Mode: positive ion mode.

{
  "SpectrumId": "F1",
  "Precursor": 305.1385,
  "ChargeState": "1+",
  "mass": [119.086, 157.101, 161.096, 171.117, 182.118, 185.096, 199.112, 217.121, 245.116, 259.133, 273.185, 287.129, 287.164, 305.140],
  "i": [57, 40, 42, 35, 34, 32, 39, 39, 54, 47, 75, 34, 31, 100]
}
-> Composition C17H21O5+; not identified further. Eluted at 385 s.
Peak formulas, by exact mass: 305.140 C17H21O5+ precursor; 287.129 C17H19O4+ (H2O lost); 259.133 C16H19O3+ (CH2O2 lost); 199.112 C14H15O+ (C3H6O4 lost); 185.096 C13H13O+ (C4H8O4 lost); 171.117 C13H15+ (C4H6O5 lost); 161.096 C11H13O+ (C6H8O4 lost); 157.101 C12H13+ (C5H8O5 lost); 119.086 C9H11+ (C8H10O5 lost)

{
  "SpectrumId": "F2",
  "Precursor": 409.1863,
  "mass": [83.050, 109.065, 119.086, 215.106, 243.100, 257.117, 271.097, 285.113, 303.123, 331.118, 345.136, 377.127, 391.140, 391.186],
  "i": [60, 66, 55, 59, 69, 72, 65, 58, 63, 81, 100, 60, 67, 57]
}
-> C21H29O8+; most likely C21H28O8 as [M+H]+. No structure assigned. Eluted at 360 s.
Peak formulas, by exact mass: 331.118 C18H19O6+ (C3H10O2 lost); 303.123 C17H19O5+ (C4H10O3 lost); 257.117 C16H17O3+ (C5H12O5 lost); 119.086 C9H11+; 109.065 C7H9O+; 83.050 C5H7O+

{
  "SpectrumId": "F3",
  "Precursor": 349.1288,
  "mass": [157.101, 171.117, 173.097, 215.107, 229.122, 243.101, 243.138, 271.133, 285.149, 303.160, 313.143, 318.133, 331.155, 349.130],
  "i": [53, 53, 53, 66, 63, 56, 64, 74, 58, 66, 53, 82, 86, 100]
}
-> Tentative composition C18H21O7+. Eluted at 383 s.
Peak formulas, by exact mass: 349.130 C18H21O7+ precursor; 271.133 C17H19O3+ (CH2O4 lost); 243.138 C16H19O2+ (C2H2O5 lost); 229.122 C15H17O2+ (C3H4O5 lost); 215.107 C14H15O2+ (C4H6O5 lost); 173.097 C12H13O+ (C6H8O6 lost); 171.117 C13H15+ (C5H6O7 lost); 157.101 C12H13+ (C6H8O7 lost)

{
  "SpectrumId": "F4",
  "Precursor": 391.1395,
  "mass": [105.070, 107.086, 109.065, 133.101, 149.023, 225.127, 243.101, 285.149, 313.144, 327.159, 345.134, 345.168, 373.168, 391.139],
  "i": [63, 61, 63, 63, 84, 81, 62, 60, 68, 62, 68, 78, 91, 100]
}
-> Tentative composition C20H23O8+. Eluted at 378 s.
Peak formulas, by exact mass: 391.139 C20H23O8+ precursor; 345.134 C19H21O6+ (CH2O2 lost); 313.144 C19H21O4+ (CH2O4 lost); 285.149 C18H21O3+ (C2H2O5 lost); 225.127 C16H17O+ (C4H6O7 lost); 149.023 C8H5O3+; 109.065 C7H9O+; 107.086 C8H11+; 105.070 C8H9+

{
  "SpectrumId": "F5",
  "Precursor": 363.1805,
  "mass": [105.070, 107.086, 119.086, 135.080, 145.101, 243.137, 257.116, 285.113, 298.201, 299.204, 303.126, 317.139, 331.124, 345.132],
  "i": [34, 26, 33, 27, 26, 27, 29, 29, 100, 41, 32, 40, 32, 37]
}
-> Losses from the precursor: C2H6O to 317.139. By mass alone: 145.101 C11H13+, 119.086 C9H11+, 107.086 C8H11+, 105.070 C8H9+. Eluted at 362 s.

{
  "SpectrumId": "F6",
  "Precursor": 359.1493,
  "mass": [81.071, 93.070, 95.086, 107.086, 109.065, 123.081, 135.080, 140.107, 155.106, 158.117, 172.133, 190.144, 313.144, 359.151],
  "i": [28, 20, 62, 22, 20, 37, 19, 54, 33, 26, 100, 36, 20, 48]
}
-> C20H23O6+; most likely C20H22O6 as [M+H]+. No structure assigned. Eluted at 380 s.
Peak formulas, by exact mass: 359.151 C20H23O6+ precursor; 313.144 C19H21O4+ (CH2O2 lost); 155.106 C9H15O2+; 135.080 C9H11O+; 109.065 C7H9O+; 107.086 C8H11+; 95.086 C7H11+; 93.070 C7H9+; 81.071 C6H9+

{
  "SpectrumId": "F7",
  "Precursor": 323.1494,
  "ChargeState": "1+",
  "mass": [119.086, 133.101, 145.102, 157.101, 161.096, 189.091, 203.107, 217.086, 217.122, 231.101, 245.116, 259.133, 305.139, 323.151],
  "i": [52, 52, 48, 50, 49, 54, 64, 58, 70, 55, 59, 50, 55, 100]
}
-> C17H23O6+; most likely C17H22O6 as [M+H]+. No structure assigned. Eluted at 380 s.
Peak formulas, by exact mass: 323.151 C17H23O6+ precursor; 305.139 C17H21O5+ (H2O lost); 217.086 C13H13O3+ (C4H10O3 lost); 203.107 C13H15O2+ (C4H8O4 lost); 189.091 C12H13O2+ (C5H10O4 lost); 161.096 C11H13O+ (C6H10O5 lost); 157.101 C12H13+ (C5H10O6 lost); 145.102 C11H13+ (C6H10O6 lost); 119.086 C9H11+

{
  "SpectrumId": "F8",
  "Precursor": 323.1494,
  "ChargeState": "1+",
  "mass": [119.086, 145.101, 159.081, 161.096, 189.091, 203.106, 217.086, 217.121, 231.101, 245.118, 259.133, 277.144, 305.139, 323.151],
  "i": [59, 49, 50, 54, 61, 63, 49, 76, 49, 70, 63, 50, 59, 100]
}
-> C17H23O6+; most likely C17H22O6 as [M+H]+. No structure assigned. Eluted at 391 s.
Peak formulas, by exact mass: 323.151 C17H23O6+ precursor; 305.139 C17H21O5+ (H2O lost); 277.144 C16H21O4+ (CH2O2 lost); 259.133 C16H19O3+ (CH2O2 + H2O lost); 245.118 C15H17O3+ (C2H6O3 lost); 203.106 C13H15O2+ (C4H8O4 lost); 189.091 C12H13O2+ (C5H10O4 lost); 161.096 C11H13O+ (C6H10O5 lost); 159.081 C11H11O+ (C6H12O5 lost); 145.101 C11H13+ (C6H10O6 lost); 119.086 C9H11+

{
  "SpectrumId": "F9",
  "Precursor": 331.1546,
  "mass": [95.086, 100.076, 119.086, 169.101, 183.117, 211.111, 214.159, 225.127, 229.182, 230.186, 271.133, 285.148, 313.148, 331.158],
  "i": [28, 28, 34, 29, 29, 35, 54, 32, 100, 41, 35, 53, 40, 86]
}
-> C19H23O5+; most likely C19H22O5 as [M+H]+. No structure assigned. Eluted at 373 s.
Peak formulas, by exact mass: 331.158 C19H23O5+ precursor; 271.133 C17H19O3+ (C2H4O2 lost); 225.127 C16H17O+ (C3H6O4 lost); 211.111 C15H15O+ (C4H8O4 lost); 183.117 C14H15+ (C5H8O5 lost); 169.101 C13H13+ (C6H10O5 lost); 119.086 C9H11+; 95.086 C7H11+

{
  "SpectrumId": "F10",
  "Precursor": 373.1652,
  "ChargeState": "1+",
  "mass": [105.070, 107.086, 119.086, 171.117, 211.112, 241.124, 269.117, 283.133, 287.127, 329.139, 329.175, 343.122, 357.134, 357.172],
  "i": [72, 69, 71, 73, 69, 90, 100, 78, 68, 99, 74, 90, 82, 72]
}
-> Tentative composition C21H25O6+. Eluted at 367 s.
Peak formulas, by exact mass: 357.134 C20H21O6+ (CH4 lost); 329.175 C20H25O4+ (CO2 lost); 329.139 C19H21O5+ (C2H4O lost); 283.133 C18H19O3+ (C3H6O3 lost); 269.117 C17H17O3+ (C4H8O3 lost); 241.124 C16H17O2+ (C5H8O4 lost); 211.112 C15H15O+ (C6H10O5 lost); 171.117 C13H15+; 119.086 C9H11+; 107.086 C8H11+; 105.070 C8H9+

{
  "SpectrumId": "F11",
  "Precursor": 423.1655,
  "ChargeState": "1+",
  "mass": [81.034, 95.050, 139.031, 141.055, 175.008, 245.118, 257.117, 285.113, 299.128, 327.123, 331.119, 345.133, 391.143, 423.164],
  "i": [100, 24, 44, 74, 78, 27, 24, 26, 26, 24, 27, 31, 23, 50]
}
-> C21H27O9+; most likely C21H26O9 as [M+H]+. No structure assigned. Eluted at 388 s.
Peak formulas, by exact mass: 423.164 C21H27O9+ precursor; 331.119 C18H19O6+ (C3H8O3 lost); 327.123 C19H19O5+ (C2H8O4 lost); 299.128 C18H19O4+ (C3H8O5 lost); 285.113 C17H17O4+ (C4H10O5 lost); 257.117 C16H17O3+ (C5H10O6 lost); 245.118 C15H17O3+ (C6H10O6 lost); 141.055 C7H9O3+; 95.050 C6H7O+; 81.034 C5H5O+

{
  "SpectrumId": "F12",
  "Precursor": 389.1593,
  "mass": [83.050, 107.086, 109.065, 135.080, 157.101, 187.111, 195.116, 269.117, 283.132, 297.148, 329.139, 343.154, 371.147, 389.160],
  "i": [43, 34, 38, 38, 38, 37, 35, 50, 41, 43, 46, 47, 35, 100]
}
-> Composition C21H25O7+; not identified further. Eluted at 377 s.
Peak formulas, by exact mass: 389.160 C21H25O7+ precursor; 343.154 C20H23O5+ (CH2O2 lost); 329.139 C19H21O5+ (C2H4O2 lost); 195.116 C15H15+ (C6H10O7 lost); 187.111 C13H15O+; 157.101 C12H13+; 135.080 C9H11O+; 109.065 C7H9O+; 107.086 C8H11+; 83.050 C5H7O+

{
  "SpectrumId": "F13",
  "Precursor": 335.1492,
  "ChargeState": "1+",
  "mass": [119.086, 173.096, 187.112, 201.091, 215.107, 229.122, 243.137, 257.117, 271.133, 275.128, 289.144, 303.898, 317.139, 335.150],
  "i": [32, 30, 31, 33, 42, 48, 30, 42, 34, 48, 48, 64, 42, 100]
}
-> Composition C18H23O6+; not identified further. Eluted at 390 s.
Peak formulas, by exact mass: 335.150 C18H23O6+ precursor; 317.139 C18H21O5+ (H2O lost); 289.144 C17H21O4+ (CH2O2 lost); 275.128 C16H19O4+ (C2H4O2 lost); 271.133 C17H19O3+ (CH2O2 + H2O lost); 257.117 C16H17O3+ (C2H6O3 lost); 229.122 C15H17O2+ (C3H6O4 lost); 215.107 C14H15O2+ (C4H8O4 lost); 201.091 C13H13O2+ (C5H10O4 lost); 187.112 C13H15O+ (C5H8O5 lost); 173.096 C12H13O+ (C6H10O5 lost); 119.086 C9H11+

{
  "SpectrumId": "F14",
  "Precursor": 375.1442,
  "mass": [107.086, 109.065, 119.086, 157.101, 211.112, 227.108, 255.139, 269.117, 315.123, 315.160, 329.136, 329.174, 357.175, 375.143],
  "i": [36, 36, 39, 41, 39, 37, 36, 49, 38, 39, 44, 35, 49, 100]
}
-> C20H23O7+; most likely C20H22O7 as [M+H]+. No structure assigned. Eluted at 378 s.
Peak formulas, by exact mass: 375.143 C20H23O7+ precursor; 315.123 C18H19O5+ (C2H4O2 lost); 269.117 C17H17O3+ (C3H6O4 lost); 255.139 C17H19O2+ (C3H4O5 lost); 227.108 C15H15O2+ (C5H8O5 lost); 211.112 C15H15O+ (C5H8O6 lost); 157.101 C12H13+; 119.086 C9H11+; 109.065 C7H9O+; 107.086 C8H11+

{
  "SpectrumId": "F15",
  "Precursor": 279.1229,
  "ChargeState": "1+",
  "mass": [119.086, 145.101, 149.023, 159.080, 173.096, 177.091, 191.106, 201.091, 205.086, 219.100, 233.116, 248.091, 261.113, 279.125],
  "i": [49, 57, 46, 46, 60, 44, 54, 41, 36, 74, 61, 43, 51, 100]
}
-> Composition C15H19O5+; not identified further. Eluted at 359 s.
Peak formulas, by exact mass: 279.125 C15H19O5+ precursor; 261.113 C15H17O4+ (H2O lost); 205.086 C12H13O3+ (C3H6O2 lost); 201.091 C13H13O2+ (C2H6O3 lost); 191.106 C12H15O2+ (C3H4O3 lost); 177.091 C11H13O2+ (C4H6O3 lost); 173.096 C12H13O+ (C3H6O4 lost); 159.080 C11H11O+ (C4H8O4 lost); 149.023 C8H5O3+ (C7H14O2 lost); 145.101 C11H13+ (C4H6O5 lost); 119.086 C9H11+ (C6H8O5 lost)

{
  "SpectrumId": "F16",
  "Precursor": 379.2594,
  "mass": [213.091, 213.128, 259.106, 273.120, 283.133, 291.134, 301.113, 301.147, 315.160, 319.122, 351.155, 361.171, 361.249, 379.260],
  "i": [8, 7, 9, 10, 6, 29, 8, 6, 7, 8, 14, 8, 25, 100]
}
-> Tentative composition C21H35N2O4+. A better scan would help confirm this. Eluted at 390 s.

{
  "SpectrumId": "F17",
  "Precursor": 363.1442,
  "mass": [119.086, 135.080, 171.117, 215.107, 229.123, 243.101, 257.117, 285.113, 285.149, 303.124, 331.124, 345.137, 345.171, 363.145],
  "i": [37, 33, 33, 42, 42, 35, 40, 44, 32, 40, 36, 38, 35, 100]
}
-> C19H23O7+; most likely C19H22O7 as [M+H]+. No structure assigned. Eluted at 383 s.
Ranked candidates for C19H22O7 [M+H]+: Nagilactone C, CC(C)c1oc(=O)cc2c1C(O)C1OC(=O)C3(C)C(O)C4OC4C2(C)C13: 0.13; CC1C(=O)OC2CC34C5OC(=O)C3(OC3OC(=O)C(C)C34C(C)C5C)C21: 0.04; not listed: 0.83
Peak formulas, by exact mass: 363.145 C19H23O7+ precursor; 303.124 C17H19O5+ (C2H4O2 lost); 285.149 C18H21O3+ (CH2O4 lost); 285.113 C17H17O4+ (C2H6O3 lost); 243.101 C15H15O3+ (C4H8O4 lost); 229.123 C15H17O2+ (C4H6O5 lost); 215.107 C14H15O2+ (C5H8O5 lost); 171.117 C13H15+ (C6H8O7 lost); 135.080 C9H11O+; 119.086 C9H11+

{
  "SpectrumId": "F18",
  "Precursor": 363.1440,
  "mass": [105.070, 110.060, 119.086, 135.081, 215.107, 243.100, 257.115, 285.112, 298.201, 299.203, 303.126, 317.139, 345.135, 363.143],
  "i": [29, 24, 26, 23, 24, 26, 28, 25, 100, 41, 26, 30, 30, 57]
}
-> C19H23O7+; most likely C19H22O7 as [M+H]+. No structure assigned. Eluted at 361 s.
Ranked candidates for C19H22O7 [M+H]+: Nagilactone C, CC(C)c1oc(=O)cc2c1C(O)C1OC(=O)C3(C)C(O)C4OC4C2(C)C13: 0.14; not listed: 0.86
Peak formulas, by exact mass: 363.143 C19H23O7+ precursor; 345.135 C19H21O6+ (H2O lost); 317.139 C18H21O5+ (CH2O2 lost); 285.112 C17H17O4+ (C2H6O3 lost); 215.107 C14H15O2+ (C5H8O5 lost); 135.081 C9H11O+; 119.086 C9H11+; 105.070 C8H9+

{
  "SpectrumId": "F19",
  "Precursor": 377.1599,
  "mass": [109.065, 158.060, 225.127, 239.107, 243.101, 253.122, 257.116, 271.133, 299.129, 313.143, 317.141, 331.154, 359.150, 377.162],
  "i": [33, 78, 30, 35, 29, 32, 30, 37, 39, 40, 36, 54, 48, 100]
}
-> C20H25O7+; most likely C20H24O7 as [M+H]+. No structure assigned. Eluted at 369 s.
Peak formulas, by exact mass: 377.162 C20H25O7+ precursor; 359.150 C20H23O6+ (H2O lost); 331.154 C19H23O5+ (CH2O2 lost); 313.143 C19H21O4+ (CH2O2 + H2O lost); 299.129 C18H19O4+ (C2H6O3 lost); 271.133 C17H19O3+ (C3H6O4 lost); 253.122 C17H17O2+ (C3H8O5 lost); 239.107 C16H15O2+ (C4H10O5 lost); 109.065 C7H9O+

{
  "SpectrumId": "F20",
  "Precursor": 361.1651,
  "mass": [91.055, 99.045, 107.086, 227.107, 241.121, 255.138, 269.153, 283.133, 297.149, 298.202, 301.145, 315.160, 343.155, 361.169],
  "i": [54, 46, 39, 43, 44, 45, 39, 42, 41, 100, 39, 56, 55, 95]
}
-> Composition C20H25O6+; not identified further. Eluted at 365 s.
Peak formulas, by exact mass: 361.169 C20H25O6+ precursor; 343.155 C20H23O5+ (H2O lost); 315.160 C19H23O4+ (CH2O2 lost); 301.145 C18H21O4+ (C2H4O2 lost); 297.149 C19H21O3+ (CH2O2 + H2O lost); 283.133 C18H19O3+ (C2H6O3 lost); 255.138 C17H19O2+ (C3H6O4 lost); 227.107 C15H15O2+ (C5H10O4 lost); 107.086 C8H11+; 99.045 C5H7O2+; 91.055 C7H7+

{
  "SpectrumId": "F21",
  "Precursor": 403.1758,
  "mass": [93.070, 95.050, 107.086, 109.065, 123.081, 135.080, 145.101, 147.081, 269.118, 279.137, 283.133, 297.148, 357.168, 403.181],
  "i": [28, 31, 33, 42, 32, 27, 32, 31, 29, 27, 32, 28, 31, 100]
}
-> C22H27O7+; most likely C22H26O7 as [M+H]+. No structure assigned. Eluted at 386 s.
Peak formulas, by exact mass: 403.181 C22H27O7+ precursor; 297.148 C19H21O3+ (C3H6O4 lost); 283.133 C18H19O3+ (C4H8O4 lost); 269.118 C17H17O3+ (C5H10O4 lost); 147.081 C10H11O+; 145.101 C11H13+; 135.080 C9H11O+; 109.065 C7H9O+; 107.086 C8H11+; 95.050 C6H7O+; 93.070 C7H9+

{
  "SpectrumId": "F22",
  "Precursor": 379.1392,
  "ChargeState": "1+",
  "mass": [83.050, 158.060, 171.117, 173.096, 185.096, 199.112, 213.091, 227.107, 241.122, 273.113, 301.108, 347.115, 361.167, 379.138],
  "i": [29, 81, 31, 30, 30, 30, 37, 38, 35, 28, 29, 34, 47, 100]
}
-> Composition C19H23O8+; not identified further. Eluted at 357 s.
Peak formulas, by exact mass: 379.138 C19H23O8+ precursor; 347.115 C18H19O7+ (CH4O lost); 301.108 C17H17O5+ (C2H6O3 lost); 273.113 C16H17O4+ (C3H6O4 lost); 227.107 C15H15O2+ (C4H8O6 lost); 213.091 C14H13O2+ (C5H10O6 lost); 199.112 C14H15O+ (C5H8O7 lost); 185.096 C13H13O+ (C6H10O7 lost); 173.096 C12H13O+; 171.117 C13H15+; 83.050 C5H7O+

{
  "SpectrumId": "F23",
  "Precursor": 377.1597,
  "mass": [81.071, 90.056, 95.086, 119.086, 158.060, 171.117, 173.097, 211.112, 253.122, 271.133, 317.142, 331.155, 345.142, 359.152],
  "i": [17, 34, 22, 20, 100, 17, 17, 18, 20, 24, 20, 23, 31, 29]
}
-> Losses from the precursor: CH2O2 to 331.155. By mass alone: 171.117 C13H15+, 119.086 C9H11+, 95.086 C7H11+, 90.056 C3H8NO2+, 81.071 C6H9+. Eluted at 358 s.

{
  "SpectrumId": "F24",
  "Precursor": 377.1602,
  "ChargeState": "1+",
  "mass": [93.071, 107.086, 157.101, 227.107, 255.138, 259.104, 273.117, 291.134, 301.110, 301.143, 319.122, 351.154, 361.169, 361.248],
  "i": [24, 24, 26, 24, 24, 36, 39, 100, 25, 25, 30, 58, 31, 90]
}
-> Composition C20H25O7+; not identified further. Eluted at 390 s.

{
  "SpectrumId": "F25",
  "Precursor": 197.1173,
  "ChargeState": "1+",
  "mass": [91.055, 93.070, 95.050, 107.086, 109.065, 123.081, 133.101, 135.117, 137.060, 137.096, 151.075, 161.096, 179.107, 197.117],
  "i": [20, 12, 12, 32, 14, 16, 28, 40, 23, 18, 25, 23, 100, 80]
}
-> Likely Loliolide, CC1(C)CC(O)CC2(C)OC(=O)C=C12 (C11H16O3, [M+H]+). Likely class: Benzofurans. Eluted at 364 s.
Ranked candidates for C11H16O3 [M+H]+: Loliolide, CC1(C)CC(O)CC2(C)OC(=O)C=C12: 0.82; not listed: 0.18
Peak formulas, by exact mass: 197.117 C11H17O3+ precursor; 179.107 C11H15O2+ (H2O lost); 161.096 C11H13O+ (2 H2O lost); 151.075 C9H11O2+ (C2H6O lost); 137.096 C9H13O+ (C2H4O2 lost); 137.060 C8H9O2+ (C3H8O lost); 135.117 C10H15+ (CH2O3 lost); 109.065 C7H9O+ (C4H8O2 lost); 107.086 C8H11+ (C3H6O3 lost); 95.050 C6H7O+ (C5H10O2 lost); 93.070 C7H9+ (C4H8O3 lost); 91.055 C7H7+ (C4H10O3 lost)

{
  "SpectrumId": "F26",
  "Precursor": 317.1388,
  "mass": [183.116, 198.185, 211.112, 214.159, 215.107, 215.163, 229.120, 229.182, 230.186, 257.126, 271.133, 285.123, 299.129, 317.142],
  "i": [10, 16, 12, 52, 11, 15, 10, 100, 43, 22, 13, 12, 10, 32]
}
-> Tentative composition C18H21O5+. May be an in-source fragment. Eluted at 384 s.

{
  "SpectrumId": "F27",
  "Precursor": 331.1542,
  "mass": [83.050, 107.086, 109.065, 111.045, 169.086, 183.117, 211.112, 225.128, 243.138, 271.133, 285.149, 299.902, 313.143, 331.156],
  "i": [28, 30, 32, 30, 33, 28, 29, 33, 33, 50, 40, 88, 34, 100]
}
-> C19H23O5+; most likely C19H22O5 as [M+H]+. No structure assigned. Eluted at 388 s.
Peak formulas, by exact mass: 331.156 C19H23O5+ precursor; 313.143 C19H21O4+ (H2O lost); 285.149 C18H21O3+ (CH2O2 lost); 271.133 C17H19O3+ (C2H4O2 lost); 243.138 C16H19O2+ (C3H4O3 lost); 225.128 C16H17O+ (C3H6O4 lost); 211.112 C15H15O+ (C4H8O4 lost); 183.117 C14H15+ (C5H8O5 lost); 169.086 C9H13O3+ (C10H10O2 lost); 111.045 C6H7O2+; 109.065 C7H9O+; 107.086 C8H11+; 83.050 C5H7O+

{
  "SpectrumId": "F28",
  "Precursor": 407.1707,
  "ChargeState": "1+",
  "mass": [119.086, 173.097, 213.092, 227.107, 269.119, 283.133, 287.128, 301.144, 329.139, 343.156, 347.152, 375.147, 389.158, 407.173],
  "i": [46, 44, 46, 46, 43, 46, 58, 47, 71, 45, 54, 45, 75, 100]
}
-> C21H27O8+; most likely C21H26O8 as [M+H]+. No structure assigned. Eluted at 393 s.
Ranked candidates for C21H26O8 [M+H]+: Ailantinol A, COC(=O)C(C)C1CC(=O)OC2CC3C(C)=CC(=O)C(O)C3(C)C3C(=O)OCC213: 0.38; COC(=O)CC1C(C)C(=O)OC2CC3C(C)=CC(=O)C(O)C3(C)C3C(=O)OCC213: 0.03; not listed: 0.59
Peak formulas, by exact mass: 407.173 C21H27O8+ precursor; 343.156 C20H23O5+ (CH2O2 + H2O lost); 329.139 C19H21O5+ (C2H6O3 lost); 301.144 C18H21O4+ (C3H6O4 lost); 287.128 C17H19O4+ (C4H8O4 lost); 283.133 C18H19O3+ (C3H8O5 lost); 227.107 C15H15O2+ (C6H12O6 lost); 213.092 C14H13O2+ (C7H14O6 lost); 173.097 C12H13O+; 119.086 C9H11+

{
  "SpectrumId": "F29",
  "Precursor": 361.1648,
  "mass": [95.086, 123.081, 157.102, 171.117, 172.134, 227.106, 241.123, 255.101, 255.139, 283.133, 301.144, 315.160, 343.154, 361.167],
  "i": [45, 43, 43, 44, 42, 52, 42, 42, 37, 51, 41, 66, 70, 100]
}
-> C20H25O6+; most likely C20H24O6 as [M+H]+. No structure assigned. Eluted at 388 s.
Peak formulas, by exact mass: 361.167 C20H25O6+ precursor; 343.154 C20H23O5+ (H2O lost); 315.160 C19H23O4+ (CH2O2 lost); 301.144 C18H21O4+ (C2H4O2 lost); 283.133 C18H19O3+ (C2H6O3 lost); 255.139 C17H19O2+ (C3H6O4 lost); 241.123 C16H17O2+ (C4H8O4 lost); 227.106 C15H15O2+ (C5H10O4 lost); 171.117 C13H15+ (C7H10O6 lost); 157.102 C12H13+; 95.086 C7H11+

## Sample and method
Listed for the study as a whole: Synechococcus, environmental samples
Instrument: Q Exactive
Method: Pos mode, MS2
Title: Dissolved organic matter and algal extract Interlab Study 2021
